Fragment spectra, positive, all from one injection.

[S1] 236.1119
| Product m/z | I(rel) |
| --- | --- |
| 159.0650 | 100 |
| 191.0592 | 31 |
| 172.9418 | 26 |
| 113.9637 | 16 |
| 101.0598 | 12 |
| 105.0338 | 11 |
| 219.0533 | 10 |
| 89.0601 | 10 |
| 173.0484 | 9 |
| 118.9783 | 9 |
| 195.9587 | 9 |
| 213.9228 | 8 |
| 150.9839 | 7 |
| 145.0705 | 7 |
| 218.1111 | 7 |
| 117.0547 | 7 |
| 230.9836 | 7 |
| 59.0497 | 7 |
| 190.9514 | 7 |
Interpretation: Likely triacetin, CC(=O)OCC(COC(C)=O)OC(C)=O or a close isomer (C9H14O6, [M+NH4]+). RT 1.0 min.
Peak formulas, by exact mass: 59.0497 C3H7O+; 89.0601 C4H9O2+; 101.0598 C5H9O2+; 105.0338 C7H5O+; 117.0547 C5H9O3+; 159.0650 C7H11O4+
Possible structures for C9H14O6 [M+NH4]+ (probability): 37% triacetin, CC(=O)OCC(COC(C)=O)OC(C)=O; 7% 1,1-diacetyloxypropan-2-yl acetate, CC(=O)OC(C)C(OC(C)=O)OC(C)=O; 56% something else

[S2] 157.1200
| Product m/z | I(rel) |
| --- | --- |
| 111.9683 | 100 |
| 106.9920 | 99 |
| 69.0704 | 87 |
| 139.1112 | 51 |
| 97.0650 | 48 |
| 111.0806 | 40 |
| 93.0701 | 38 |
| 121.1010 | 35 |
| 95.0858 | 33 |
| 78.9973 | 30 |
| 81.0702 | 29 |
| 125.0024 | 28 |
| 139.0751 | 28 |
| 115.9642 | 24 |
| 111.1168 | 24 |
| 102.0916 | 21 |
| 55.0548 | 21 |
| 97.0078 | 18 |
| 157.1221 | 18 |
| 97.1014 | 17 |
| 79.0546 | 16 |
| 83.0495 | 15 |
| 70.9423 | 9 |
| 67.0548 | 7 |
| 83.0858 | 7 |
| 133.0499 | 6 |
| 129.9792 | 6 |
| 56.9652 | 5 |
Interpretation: The ion is C9H17O2+. RT 1.0 min.
Peak formulas, by exact mass: 55.0548 C4H7+; 67.0548 C5H7+; 69.0704 C5H9+; 79.0546 C6H7+; 81.0702 C6H9+; 83.0495 C5H7O+; 83.0858 C6H11+; 93.0701 C7H9+; 95.0858 C7H11+; 97.0650 C6H9O+; 97.1014 C7H13+; 111.0806 C7H11O+; 111.1168 C8H15+; 121.1010 C9H13+; 139.1112 C9H15O+; 157.1221 C9H17O2+ (precursor)

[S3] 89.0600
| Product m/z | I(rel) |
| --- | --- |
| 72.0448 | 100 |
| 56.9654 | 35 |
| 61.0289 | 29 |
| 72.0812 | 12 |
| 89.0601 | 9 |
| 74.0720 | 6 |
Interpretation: The ion is C4H9O2+. This scan alone may not settle the call. Much of the strong signal is not assigned to this ion. RT 1.0 min.

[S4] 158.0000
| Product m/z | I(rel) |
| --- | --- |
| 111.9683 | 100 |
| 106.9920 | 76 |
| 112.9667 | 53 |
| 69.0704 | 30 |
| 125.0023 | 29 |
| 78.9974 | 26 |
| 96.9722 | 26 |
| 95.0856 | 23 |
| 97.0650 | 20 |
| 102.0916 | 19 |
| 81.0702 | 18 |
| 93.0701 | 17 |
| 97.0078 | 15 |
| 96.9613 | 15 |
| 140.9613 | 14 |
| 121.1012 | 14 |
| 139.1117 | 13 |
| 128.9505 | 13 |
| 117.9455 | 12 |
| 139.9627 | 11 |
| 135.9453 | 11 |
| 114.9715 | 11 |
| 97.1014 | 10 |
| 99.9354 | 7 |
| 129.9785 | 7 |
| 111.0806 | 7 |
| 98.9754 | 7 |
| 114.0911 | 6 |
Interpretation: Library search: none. Formula: undetermined. RT 1.0 min.

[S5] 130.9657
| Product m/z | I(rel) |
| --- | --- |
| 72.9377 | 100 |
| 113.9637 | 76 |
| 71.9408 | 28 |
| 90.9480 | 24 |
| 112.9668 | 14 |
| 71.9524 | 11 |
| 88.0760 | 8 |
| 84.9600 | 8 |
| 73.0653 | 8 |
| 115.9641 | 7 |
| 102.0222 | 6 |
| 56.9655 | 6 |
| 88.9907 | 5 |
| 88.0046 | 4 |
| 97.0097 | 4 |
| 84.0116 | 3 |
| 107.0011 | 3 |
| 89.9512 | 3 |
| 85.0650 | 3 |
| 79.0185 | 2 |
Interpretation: Reads as iron adduct ion (FeC2H5NO2+). This scan alone may not settle the call. RT 1.1 min.

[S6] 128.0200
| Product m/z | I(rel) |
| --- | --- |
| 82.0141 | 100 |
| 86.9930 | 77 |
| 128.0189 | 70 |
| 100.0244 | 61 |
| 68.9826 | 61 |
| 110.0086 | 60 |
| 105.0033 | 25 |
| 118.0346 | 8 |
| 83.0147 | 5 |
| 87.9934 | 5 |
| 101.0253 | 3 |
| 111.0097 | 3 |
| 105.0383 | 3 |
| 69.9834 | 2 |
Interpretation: Reads as magnesium adduct ion (MgC3H6NO3+). RT 1.1 min.

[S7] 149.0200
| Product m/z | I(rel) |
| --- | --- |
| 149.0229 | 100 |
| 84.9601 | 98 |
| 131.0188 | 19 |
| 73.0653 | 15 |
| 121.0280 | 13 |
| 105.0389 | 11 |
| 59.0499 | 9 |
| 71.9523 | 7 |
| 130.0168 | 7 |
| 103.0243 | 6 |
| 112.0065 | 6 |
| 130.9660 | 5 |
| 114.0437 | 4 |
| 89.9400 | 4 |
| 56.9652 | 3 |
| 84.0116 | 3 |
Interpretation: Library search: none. Formula: undetermined. RT 1.1 min.

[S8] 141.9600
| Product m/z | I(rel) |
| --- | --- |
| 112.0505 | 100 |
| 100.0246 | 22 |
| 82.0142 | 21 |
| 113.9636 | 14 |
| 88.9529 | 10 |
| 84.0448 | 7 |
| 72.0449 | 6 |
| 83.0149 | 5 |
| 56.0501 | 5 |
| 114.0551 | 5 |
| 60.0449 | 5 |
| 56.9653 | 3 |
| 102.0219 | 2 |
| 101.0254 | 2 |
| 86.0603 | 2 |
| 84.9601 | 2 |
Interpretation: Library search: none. Formula: undetermined. RT 1.2 min.

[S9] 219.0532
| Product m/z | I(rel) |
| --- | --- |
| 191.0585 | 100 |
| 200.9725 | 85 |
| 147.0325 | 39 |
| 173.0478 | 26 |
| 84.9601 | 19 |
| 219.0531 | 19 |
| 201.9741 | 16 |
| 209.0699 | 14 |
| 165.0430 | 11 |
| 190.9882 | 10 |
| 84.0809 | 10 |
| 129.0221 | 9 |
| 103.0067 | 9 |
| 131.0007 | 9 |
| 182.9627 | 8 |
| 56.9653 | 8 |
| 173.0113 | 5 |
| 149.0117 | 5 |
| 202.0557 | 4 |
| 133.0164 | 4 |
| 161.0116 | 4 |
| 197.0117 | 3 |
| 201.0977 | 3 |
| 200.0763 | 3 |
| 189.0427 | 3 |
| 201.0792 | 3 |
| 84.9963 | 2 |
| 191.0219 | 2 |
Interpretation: Reads as calcium adduct ion (CaC8H14NO2Na+). RT 1.2 min.

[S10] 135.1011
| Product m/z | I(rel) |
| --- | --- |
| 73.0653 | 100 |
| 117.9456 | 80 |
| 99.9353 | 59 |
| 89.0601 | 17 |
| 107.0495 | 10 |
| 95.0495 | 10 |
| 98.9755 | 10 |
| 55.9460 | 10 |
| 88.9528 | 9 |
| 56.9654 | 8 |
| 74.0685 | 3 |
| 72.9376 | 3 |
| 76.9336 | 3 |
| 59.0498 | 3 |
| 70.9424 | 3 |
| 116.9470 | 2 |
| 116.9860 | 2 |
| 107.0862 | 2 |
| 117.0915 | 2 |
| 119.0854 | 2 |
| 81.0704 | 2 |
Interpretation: [M+H]+ of C6H14O3, probably 2-(2-Ethoxyethoxy)ethanol, CCOCCOCCO. Much of the strong signal is not assigned to this ion. RT 1.3 min.

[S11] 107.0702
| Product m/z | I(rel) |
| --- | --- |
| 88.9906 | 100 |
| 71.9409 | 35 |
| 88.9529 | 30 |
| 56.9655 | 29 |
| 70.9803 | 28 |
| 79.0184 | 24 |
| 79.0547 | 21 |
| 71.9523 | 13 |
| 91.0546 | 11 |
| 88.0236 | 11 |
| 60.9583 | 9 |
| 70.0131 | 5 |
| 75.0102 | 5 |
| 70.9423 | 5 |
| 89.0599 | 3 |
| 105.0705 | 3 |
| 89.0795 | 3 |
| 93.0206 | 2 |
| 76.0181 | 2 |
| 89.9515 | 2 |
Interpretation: Ion formula probably C4H11O3+. This ion alone may not settle the call. Much of the strong signal is not assigned to this ion. RT 1.3 min.

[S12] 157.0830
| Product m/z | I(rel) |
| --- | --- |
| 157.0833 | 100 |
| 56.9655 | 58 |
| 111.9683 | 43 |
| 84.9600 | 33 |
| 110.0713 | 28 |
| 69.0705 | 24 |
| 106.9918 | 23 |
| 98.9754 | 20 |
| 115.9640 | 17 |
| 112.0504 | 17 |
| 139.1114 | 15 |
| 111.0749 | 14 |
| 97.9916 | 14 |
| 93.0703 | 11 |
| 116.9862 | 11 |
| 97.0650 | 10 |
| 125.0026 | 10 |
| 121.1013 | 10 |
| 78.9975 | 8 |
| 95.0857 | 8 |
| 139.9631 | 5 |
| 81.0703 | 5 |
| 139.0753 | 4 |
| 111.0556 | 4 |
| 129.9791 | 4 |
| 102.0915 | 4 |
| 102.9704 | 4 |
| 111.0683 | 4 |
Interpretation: Ion formula probably C6H14NaO3+. This scan alone may not settle the call. Much of the strong signal is not assigned to this ion. RT 1.3 min.

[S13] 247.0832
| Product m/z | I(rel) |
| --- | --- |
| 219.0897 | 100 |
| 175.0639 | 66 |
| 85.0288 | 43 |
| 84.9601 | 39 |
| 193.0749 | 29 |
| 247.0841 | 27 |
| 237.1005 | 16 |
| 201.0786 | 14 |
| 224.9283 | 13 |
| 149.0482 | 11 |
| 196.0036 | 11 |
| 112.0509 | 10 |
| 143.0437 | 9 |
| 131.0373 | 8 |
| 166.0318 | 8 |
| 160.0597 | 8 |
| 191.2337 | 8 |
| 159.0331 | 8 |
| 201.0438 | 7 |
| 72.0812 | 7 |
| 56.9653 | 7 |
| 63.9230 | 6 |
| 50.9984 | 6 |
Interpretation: Reads as calcium adduct ion (CaC9H19O5+). RT 1.3 min.

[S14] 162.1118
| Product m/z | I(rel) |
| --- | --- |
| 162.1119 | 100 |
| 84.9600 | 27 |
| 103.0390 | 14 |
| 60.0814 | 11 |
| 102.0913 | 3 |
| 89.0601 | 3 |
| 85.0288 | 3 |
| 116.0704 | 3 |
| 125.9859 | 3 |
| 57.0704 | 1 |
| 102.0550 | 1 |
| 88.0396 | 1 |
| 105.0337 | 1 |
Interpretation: The ion is C7H16NO3+. RT 1.4 min.
Peak formulas, by exact mass: 57.0704 C4H9+; 60.0814 C3H10N+; 85.0288 C4H5O2+; 88.0396 C3H6NO2+; 89.0601 C4H9O2+; 102.0550 C4H8NO2+; 102.0913 C5H12NO+; 103.0390 C4H7O3+; 116.0704 C5H10NO2+; 162.1119 C7H16NO3+ (precursor)

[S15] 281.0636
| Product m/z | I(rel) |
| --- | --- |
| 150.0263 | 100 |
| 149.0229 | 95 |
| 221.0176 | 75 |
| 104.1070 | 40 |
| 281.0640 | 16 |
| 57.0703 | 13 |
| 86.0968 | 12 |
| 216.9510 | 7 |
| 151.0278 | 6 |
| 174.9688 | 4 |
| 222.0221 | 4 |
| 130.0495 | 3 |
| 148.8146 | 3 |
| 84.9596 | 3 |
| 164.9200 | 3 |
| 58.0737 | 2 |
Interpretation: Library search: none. Formula: undetermined. Mass differences fit C5H8O4 to 149.0229. Low-mass fragments fit 104.1070 C5H14NO+, 57.0703 C4H9+. Commonly read as 104.1070 (choline), though other structures fit. RT 1.4 min.

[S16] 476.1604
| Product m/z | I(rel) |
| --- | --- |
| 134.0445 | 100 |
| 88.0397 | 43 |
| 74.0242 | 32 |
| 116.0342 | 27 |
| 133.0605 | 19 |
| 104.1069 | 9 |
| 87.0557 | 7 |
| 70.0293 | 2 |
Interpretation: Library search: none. Formula: undetermined. Low-mass fragments fit 116.0342 C4H6NO3+, 104.1069 C5H14NO+, 88.0397 C3H6NO2+, 87.0557 C3H7N2O+, 74.0242 C2H4NO2+. RT 1.5 min.

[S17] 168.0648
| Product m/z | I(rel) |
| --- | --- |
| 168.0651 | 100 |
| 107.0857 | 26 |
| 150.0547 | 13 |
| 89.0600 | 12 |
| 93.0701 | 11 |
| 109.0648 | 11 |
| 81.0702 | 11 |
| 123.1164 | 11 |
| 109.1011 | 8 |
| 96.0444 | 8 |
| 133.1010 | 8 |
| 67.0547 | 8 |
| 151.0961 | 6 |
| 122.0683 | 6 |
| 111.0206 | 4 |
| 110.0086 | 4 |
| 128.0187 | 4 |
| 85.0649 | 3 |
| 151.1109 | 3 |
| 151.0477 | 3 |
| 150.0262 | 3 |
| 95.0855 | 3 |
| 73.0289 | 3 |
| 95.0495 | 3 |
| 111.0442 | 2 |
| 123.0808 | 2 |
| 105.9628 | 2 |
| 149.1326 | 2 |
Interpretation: Ion formula probably C8H10NO3+. RT 1.5 min.

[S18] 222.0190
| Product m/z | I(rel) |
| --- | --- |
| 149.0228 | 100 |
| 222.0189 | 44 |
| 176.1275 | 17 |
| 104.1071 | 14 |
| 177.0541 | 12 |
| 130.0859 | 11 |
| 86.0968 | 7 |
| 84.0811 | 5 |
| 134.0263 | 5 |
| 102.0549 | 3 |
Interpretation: The ion is C5H13KNO4S+. This ion alone may not settle the call. Much of the strong signal is not assigned to this ion. RT 1.5 min.

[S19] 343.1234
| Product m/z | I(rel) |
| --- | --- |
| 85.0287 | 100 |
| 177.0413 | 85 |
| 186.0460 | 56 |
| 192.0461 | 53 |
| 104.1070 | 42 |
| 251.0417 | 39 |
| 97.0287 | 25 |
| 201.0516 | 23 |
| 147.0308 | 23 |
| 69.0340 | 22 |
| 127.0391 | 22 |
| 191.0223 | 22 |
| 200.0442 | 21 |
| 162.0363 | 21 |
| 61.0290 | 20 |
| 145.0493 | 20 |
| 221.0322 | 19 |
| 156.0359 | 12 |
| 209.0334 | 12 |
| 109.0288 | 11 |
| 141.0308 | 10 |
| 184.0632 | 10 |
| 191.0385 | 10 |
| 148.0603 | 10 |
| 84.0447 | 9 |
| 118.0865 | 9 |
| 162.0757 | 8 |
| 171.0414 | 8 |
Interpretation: C12H23O11+; most likely C12H22O11 as [M+H]+. No structure assigned. Much of the strong signal is not assigned to this ion. RT 1.5 min.

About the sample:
The study covers: Bacteria, Fungi
Instrument: Q Exactive Plus
Material: building material coupon swab
Setting: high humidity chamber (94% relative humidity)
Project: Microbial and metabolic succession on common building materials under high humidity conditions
Tags: metabolomics, built environment
Accession: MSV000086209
